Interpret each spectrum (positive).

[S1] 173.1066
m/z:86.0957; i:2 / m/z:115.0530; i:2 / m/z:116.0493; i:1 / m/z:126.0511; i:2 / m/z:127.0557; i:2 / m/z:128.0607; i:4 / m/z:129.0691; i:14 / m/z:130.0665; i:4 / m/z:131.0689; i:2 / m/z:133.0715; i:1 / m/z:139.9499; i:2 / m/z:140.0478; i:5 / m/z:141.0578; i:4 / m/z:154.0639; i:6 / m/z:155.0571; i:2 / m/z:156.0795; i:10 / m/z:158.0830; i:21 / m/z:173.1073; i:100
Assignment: Ion formula probably C11H13N2+. (p = 0.88). It comes off at 193 s.
Peak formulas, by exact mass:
  115.0530 C9H7+
  116.0493 C8H6N+
  129.0691 C10H9+
  141.0578 C10H7N+•
  156.0795 C11H10N+
  158.0830 C10H10N2+•
  173.1073 precursor

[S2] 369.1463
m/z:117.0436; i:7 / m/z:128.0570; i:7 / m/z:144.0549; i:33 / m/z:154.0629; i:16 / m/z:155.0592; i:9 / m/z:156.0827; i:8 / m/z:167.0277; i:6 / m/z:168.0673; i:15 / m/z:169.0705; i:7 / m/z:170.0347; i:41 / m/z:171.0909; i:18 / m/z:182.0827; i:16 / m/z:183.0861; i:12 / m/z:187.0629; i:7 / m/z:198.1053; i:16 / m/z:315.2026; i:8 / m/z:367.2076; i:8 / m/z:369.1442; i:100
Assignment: By mass alone: 171.0909 C11H11N2+, 144.0549 C8H6N3+. It comes off at 198 s.

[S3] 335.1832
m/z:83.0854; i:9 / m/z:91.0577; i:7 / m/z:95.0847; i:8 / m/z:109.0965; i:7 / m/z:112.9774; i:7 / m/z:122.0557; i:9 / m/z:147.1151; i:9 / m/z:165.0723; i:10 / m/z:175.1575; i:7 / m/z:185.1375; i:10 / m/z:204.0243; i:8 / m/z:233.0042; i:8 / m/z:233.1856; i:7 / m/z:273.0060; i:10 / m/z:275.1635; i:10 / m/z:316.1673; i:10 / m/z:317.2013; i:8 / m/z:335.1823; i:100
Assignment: Ion formula probably C17H28NaO5+. The call may need more than this one scan. It comes off at 211 s.

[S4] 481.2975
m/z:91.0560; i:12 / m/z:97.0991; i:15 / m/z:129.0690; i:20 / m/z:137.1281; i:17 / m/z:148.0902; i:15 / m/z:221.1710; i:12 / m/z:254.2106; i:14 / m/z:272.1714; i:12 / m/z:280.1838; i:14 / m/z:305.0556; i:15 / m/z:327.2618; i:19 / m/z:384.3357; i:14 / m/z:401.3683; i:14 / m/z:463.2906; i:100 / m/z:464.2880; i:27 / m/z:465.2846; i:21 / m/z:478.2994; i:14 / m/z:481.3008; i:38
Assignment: By mass alone: 129.0690 C10H9+. It comes off at 222 s.

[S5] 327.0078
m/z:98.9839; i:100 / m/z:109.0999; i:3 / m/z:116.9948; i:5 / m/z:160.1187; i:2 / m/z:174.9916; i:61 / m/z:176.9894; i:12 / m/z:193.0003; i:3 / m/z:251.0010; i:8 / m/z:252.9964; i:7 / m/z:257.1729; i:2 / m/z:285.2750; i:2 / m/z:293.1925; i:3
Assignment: Ion formula probably C9H19Cl3O4P+. The call may need more than this one scan. (p = 0.64). It comes off at 225 s.

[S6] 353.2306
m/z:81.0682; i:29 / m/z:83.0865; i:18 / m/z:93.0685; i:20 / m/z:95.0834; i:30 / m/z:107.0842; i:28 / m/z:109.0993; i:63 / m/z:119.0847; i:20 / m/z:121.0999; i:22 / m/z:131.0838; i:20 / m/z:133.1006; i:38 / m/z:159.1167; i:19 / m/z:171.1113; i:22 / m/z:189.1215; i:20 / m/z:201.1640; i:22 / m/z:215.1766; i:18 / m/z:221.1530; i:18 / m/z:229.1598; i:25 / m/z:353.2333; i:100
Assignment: By mass alone: 159.1167 C12H15+, 133.1006 C10H13+, 119.0847 C9H11+. It comes off at 230 s.

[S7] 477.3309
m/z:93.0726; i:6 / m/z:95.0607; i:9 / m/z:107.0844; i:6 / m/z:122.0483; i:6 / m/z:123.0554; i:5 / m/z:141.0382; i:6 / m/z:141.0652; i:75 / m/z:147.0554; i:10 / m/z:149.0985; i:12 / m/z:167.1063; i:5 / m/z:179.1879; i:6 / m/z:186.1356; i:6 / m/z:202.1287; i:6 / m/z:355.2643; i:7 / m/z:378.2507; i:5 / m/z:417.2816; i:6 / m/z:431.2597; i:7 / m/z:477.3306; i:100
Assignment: Ion formula probably C27H45N2O5+. (p = 0.55). It comes off at 232 s.
Peak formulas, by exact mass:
  95.0607 C5H7N2+
  107.0844 C8H11+
  123.0554 C6H7N2O+
  141.0652 C6H9N2O2+
  147.0554 C8H7N2O+
  167.1063 C10H15O2+
  477.3306 precursor

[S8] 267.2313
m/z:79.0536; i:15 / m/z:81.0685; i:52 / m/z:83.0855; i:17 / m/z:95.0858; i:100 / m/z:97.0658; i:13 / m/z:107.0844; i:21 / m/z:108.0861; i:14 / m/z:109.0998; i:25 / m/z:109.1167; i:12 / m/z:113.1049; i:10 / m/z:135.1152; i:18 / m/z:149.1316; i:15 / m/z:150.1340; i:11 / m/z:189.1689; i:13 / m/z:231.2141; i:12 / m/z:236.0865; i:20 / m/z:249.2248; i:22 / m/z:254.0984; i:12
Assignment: Ion formula C17H31O2+; adduct and structure open. It comes off at 240 s.

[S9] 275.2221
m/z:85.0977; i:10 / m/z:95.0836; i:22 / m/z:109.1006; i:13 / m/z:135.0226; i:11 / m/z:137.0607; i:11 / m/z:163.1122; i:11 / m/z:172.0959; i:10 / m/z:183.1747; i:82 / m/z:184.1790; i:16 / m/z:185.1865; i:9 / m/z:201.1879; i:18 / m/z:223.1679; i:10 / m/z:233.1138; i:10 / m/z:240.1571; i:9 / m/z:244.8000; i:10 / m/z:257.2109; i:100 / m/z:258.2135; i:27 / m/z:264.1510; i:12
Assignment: Likely the lipid MG 12:0 (C15H30O4, [M+H]+). This scan alone may not settle the call. (p = 0.76). It comes off at 272 s.
Peak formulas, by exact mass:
  109.1006 C8H13+
  183.1747 C12H23O+
  223.1679 C14H23O2+
  257.2109 C15H29O3+
